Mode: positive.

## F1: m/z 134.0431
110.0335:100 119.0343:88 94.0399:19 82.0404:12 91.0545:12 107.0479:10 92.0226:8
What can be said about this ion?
No confident match or formula. Eluted at 21 s.

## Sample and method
Organism or sample type: Mus musculus
Instrument: impact
Study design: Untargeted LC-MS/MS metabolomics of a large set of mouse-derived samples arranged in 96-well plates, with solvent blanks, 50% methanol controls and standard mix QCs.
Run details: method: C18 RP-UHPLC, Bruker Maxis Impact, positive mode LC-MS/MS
Tags: GNPS, Metabolomics, mus musculus
